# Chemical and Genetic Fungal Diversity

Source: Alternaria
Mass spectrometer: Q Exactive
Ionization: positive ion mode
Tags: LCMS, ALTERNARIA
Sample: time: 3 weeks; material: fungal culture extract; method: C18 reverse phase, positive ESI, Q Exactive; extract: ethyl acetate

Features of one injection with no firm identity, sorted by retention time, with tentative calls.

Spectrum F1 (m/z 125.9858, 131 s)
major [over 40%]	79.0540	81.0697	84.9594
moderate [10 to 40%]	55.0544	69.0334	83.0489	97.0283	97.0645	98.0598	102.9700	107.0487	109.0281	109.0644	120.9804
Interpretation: Not annotated.

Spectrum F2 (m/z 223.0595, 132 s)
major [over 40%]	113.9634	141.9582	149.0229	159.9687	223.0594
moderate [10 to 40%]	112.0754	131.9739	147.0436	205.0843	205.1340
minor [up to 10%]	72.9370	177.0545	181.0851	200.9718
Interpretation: Tentative composition C11H11O5+. Much of the strong signal is not assigned to this ion.

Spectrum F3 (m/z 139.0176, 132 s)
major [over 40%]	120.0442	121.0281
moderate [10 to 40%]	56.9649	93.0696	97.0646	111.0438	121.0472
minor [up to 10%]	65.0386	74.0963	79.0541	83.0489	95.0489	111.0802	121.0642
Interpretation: Fragments with one fitting formula: 65.0386 C5H5+.

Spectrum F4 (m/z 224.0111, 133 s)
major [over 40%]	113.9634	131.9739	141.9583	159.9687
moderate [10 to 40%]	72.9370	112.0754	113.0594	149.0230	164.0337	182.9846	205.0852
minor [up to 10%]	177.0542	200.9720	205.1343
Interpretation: Likely iron adduct ion: FeC7H10N3O2+. Confidence 0.88.

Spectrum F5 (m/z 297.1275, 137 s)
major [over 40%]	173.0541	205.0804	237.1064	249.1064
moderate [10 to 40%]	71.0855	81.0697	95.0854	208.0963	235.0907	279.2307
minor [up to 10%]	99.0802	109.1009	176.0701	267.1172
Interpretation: Tentative composition C9H18N6NaO4+. Confidence 0.55.
Chance of each structure for C9H18N6O4 [M+Na]+: COCNc1nc(NCOC)nc(N(CO)CO)n1: 0.08; COCN(COC)c1nc(N)nc(N(CO)CO)n1: 0.07; COCN(CO)c1nc(N)nc(N(CO)COC)n1 (in silico): 0.07; not listed: 0.78
Fragment ions: 267.1172 = C8H16N6NaO3+; 249.1064 = C8H14N6NaO2+; 237.1064 = C7H14N6NaO2+; 235.0907 = C7H12N6NaO2+; 205.0804 = C6H10N6NaO+; 71.0855 = C5H11+

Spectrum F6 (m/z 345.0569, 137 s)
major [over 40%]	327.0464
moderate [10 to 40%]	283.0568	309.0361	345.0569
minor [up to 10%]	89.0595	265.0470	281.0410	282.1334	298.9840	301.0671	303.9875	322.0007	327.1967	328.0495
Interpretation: Ion C15H14NaO8+, likely [M+Na]+ of C15H14O8; structure open. Confidence 0.87.
Fragment ions: 345.0569 = precursor; 327.0464 = C15H12NaO7+; 301.0671 = C14H14NaO6+; 283.0568 = C14H12NaO5+

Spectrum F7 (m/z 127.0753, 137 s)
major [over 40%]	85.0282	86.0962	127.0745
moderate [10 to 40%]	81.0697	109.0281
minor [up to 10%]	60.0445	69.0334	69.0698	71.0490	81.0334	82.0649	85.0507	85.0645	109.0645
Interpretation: Precursor loses H2O to 109.0645, C2H2O to 85.0645, C3H6 to 85.0282, CH2O2 to 81.0697. Fragments with one fitting formula: 109.0645 C7H9O+, 85.0645 C5H9O+, 85.0282 C4H5O2+, 81.0697 C6H9+, 71.0490 C4H7O+, 69.0698 C5H9+, 69.0334 C4H5O+.

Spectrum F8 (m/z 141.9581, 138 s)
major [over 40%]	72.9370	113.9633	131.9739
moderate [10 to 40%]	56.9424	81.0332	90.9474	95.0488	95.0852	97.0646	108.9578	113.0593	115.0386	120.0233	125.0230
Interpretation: Likely iron adduct ion: FeC3H4NO2+. This scan alone may not settle the call. Confidence 0.94.

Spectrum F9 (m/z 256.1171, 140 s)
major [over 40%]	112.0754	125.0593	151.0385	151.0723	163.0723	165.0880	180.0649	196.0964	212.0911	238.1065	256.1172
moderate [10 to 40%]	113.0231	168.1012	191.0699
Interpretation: Tentatively Rubrobramide, CC(C)CC12NC(=O)C3(O)C(=O)CC(C)(OC13)O2 (C12H17NO5, [M+H]+). Confidence 0.65.
Chance of each structure for C12H17NO5 [M+H]+: Rubrobramide, CC(C)CC12NC(=O)C3(O)C(=O)CC(C)(OC13)O2: 0.65; CCC(C)C12NC(=O)C3(O)C(=O)CC(C)(OC31)O2: 0.07; not listed: 0.28
Fragment ions: 256.1172 = precursor; 238.1065 = C12H16NO4+; 212.0911 = C10H14NO4+; 196.0964 = C10H14NO3+; 191.0699 = C11H11O3+; 180.0649 = C9H10NO3+; 168.1012 = C9H14NO2+; 151.0385 = C8H7O3+; 125.0593 = C7H9O2+; 113.0231 = C5H5O3+; 112.0754 = C6H10NO+

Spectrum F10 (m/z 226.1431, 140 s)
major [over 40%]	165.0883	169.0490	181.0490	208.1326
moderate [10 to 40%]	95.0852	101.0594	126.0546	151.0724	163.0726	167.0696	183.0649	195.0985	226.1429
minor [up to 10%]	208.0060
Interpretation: The ion is C12H20NO3+. Much of the strong signal is not assigned to this ion.

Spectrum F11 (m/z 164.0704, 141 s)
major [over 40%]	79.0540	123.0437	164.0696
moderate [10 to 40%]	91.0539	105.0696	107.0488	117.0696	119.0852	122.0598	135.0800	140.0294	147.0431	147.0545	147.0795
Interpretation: Tentative composition C9H10NO2+. Confidence 0.78.
Fragment ions: 164.0696 = precursor; 147.0431 = C9H7O2+; 123.0437 = C7H7O2+; 122.0598 = C7H8NO+; 107.0488 = C7H7O+; 105.0696 = C8H9+; 91.0539 = C7H7+; 79.0540 = C6H7+

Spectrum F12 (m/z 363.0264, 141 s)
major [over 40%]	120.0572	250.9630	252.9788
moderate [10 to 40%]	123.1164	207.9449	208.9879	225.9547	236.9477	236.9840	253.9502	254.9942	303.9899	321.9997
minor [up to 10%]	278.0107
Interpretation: Likely iron adduct ion: FeC14H15N2O6+. Confidence 0.57.

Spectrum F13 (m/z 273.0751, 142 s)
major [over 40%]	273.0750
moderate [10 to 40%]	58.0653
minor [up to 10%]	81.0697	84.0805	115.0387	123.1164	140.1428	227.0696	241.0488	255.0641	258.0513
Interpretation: Tentative composition C15H13O5+.

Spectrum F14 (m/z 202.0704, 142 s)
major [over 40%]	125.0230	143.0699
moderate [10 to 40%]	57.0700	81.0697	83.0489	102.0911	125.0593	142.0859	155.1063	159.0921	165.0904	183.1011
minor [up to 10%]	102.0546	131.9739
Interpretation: Tentative composition C8H12NO5+. Confidence 0.59.
Fragment ions: 143.0699 = C7H11O3+; 125.0593 = C7H9O2+; 125.0230 = C6H5O3+; 83.0489 = C5H7O+; 81.0697 = C6H9+; 57.0700 = C4H9+

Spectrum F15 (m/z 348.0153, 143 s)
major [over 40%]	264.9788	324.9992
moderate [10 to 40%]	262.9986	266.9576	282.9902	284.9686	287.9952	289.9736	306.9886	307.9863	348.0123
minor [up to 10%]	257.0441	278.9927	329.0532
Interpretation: Precursor loses C2H4O2 to 287.9952.

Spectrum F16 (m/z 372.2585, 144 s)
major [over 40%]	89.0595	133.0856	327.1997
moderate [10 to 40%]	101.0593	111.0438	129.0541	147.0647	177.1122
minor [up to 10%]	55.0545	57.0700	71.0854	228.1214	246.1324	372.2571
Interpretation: Ion C16H38NO8+, likely [M+NH4]+ of C16H34O8; structure open. This scan alone may not settle the call. Confidence 0.85.
Chance of each structure for C16H34O8 [M+NH4]+: CCOCCOCCOCCOCCOCCOCCOCCO: 0.16; not listed: 0.84
Fragment ions: 372.2571 = precursor; 327.1997 = C14H31O8+; 177.1122 = C8H17O4+; 147.0647 = C6H11O4+; 133.0856 = C6H13O3+; 129.0541 = C6H9O3+; 111.0438 = C6H7O2+; 101.0593 = C5H9O2+; 89.0595 = C4H9O2+; 71.0854 = C5H11+; 57.0700 = C4H9+

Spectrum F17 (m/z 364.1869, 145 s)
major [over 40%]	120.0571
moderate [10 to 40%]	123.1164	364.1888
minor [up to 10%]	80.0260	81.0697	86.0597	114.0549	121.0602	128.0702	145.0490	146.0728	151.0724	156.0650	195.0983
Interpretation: Ion C17H31ClNO5+, likely [M+H]+ of C17H30ClNO5; structure open. Confidence 0.77.
Chance of each structure for C17H30ClNO5 [M+H]+: CC1(C)CC(OC(=O)CCC(=O)OCCO)CC(C)(C)N1CCCl (in silico): 0.18; not listed: 0.82
Fragment ions: 364.1888 = precursor; 156.0650 = C7H10NO3+; 128.0702 = C6H10NO2+; 123.1164 = C9H15+; 120.0571 = C5H11ClN+; 81.0697 = C6H9+

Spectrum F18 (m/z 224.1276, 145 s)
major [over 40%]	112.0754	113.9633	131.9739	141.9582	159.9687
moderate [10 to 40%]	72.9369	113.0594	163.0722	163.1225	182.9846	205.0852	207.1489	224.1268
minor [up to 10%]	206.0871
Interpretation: The ion is C12H18NO3+. This scan alone may not settle the call. Much of the strong signal is not assigned to this ion.

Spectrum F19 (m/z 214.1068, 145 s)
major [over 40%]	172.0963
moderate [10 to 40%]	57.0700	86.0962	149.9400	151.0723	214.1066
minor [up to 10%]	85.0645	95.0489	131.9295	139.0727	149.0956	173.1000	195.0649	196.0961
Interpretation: Ion C10H16NO4+, likely [M+H]+ of C10H15NO4; structure open. Confidence 0.76.
Fragment ions: 214.1066 = precursor; 196.0961 = C10H14NO3+; 172.0963 = C8H14NO3+; 95.0489 = C6H7O+; 86.0962 = C5H12N+; 85.0645 = C5H9O+; 57.0700 = C4H9+

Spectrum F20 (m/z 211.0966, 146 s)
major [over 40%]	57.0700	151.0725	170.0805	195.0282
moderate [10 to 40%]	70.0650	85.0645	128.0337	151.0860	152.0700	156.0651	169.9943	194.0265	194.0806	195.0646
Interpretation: Fragments with one fitting formula: 156.0651 C7H10NO3+, 85.0645 C5H9O+, 70.0650 C4H8N+, 57.0700 C4H9+. Often a marker: 70.0650 (proline immonium); isomers are possible.

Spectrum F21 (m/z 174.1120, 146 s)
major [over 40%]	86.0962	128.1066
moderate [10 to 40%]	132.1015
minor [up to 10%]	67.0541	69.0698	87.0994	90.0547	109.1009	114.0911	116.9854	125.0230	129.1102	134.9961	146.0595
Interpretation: Tentatively N-acetyl-l-leucine, CC(=O)NC(CC(C)C)C(=O)O or a related isomer (C8H15NO3, [M+H]+). Confidence 0.63.
Chance of each structure for C8H15NO3 [M+H]+: N-acetyl-l-leucine, CC(=O)NC(CC(C)C)C(=O)O: 0.63; N-Acetyl-allo-isoleucine, CCC(C)C(NC(C)=O)C(=O)O: 0.06; N-acetyl-d-norleucine, CCCCC(NC(C)=O)C(=O)O: 0.06; not listed: 0.25
Fragment ions: 132.1015 = C6H14NO2+; 128.1066 = C7H14NO+; 86.0962 = C5H12N+; 69.0698 = C5H9+; 67.0541 = C5H7+

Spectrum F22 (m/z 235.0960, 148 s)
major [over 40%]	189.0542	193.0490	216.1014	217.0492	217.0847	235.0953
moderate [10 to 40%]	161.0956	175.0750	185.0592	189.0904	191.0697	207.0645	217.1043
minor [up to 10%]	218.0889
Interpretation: Ion C13H15O4+, likely [M+H]+ of C13H14O4; structure open. Confidence 0.82.
Fragment ions: 235.0953 = precursor; 217.0847 = C13H13O3+; 207.0645 = C11H11O4+; 193.0490 = C10H9O4+; 191.0697 = C11H11O3+; 189.0904 = C12H13O2+; 189.0542 = C11H9O3+; 185.0592 = C12H9O2+; 175.0750 = C11H11O2+; 161.0956 = C11H13O+

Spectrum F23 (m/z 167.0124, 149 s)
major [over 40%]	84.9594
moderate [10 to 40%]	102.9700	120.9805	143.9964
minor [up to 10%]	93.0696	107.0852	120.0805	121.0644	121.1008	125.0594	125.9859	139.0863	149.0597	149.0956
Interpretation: Likely inorganic or metal-containing ion. Confidence 0.80.

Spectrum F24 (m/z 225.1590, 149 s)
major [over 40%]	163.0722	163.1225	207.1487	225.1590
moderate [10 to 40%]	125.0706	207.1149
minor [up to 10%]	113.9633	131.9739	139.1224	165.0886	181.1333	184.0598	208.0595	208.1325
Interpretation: Tentative composition C12H21N2O2+. Confidence 0.78.
Fragment ions: 225.1590 = precursor; 208.1325 = C12H18NO2+; 207.1487 = C12H19N2O+; 181.1333 = C10H17N2O+; 163.1225 = C10H15N2+; 139.1224 = C8H15N2+; 125.0706 = C6H9N2O+

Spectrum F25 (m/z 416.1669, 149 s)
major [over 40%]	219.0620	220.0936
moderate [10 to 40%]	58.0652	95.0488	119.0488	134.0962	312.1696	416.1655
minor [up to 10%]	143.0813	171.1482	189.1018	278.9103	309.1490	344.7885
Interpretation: Tentative formulas, best first: C20H27NNaO7+ 0.68. Top candidate: [M+Na]+ of C20H27NO7. Under C20H27NNaO7+: peaks explained: 220.0936 C10H15NNaO3+, 219.0620 C10H12NaO4+, 134.0962 C9H12N+, 119.0488 C8H7O+, 95.0488 C6H7O+, 58.0652 C3H8N+.

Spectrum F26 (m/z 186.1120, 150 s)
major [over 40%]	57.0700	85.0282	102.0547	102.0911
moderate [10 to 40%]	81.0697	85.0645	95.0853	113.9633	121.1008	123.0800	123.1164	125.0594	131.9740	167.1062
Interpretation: Ion C9H16NO3+, likely [M+H]+ of C9H15NO3; structure open. Confidence 0.82.
Chance of each structure for C9H15NO3 [M+H]+: CC(=O)CC(=O)NC(=O)CC(C)C (in silico): 0.07; 2-methyl-N-(3-oxobutanoyl)butanamide, CCC(C)C(=O)NC(=O)CC(C)=O: 0.06; N-(3-oxobutanoyl)pentanamide, CCCCC(=O)NC(=O)CC(C)=O: 0.04; not listed: 0.83
Fragment ions: 125.0594 = C7H9O2+; 123.0800 = C8H11O+; 102.0911 = C5H12NO+; 102.0547 = C4H8NO2+; 95.0853 = C7H11+; 85.0645 = C5H9O+; 85.0282 = C4H5O2+; 81.0697 = C6H9+; 57.0700 = C4H9+

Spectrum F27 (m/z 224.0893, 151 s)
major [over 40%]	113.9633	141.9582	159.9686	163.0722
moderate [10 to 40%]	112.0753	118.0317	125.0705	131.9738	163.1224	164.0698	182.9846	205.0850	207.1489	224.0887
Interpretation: Fragments with one fitting formula: 112.0753 C6H10NO+.

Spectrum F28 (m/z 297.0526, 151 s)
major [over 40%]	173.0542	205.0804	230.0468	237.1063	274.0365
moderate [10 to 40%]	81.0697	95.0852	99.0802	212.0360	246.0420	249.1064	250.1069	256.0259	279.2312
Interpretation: Fragments with one fitting formula: 99.0802 C6H11O+, 95.0852 C7H11+, 81.0697 C6H9+.

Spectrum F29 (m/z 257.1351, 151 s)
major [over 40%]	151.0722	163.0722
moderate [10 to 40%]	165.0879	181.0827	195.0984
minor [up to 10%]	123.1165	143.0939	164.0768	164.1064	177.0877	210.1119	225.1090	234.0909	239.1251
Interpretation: Fragments with one fitting formula: 164.1064 C10H14NO+. Tentative formulas, best first: C11H22NaO5+ 0.11.
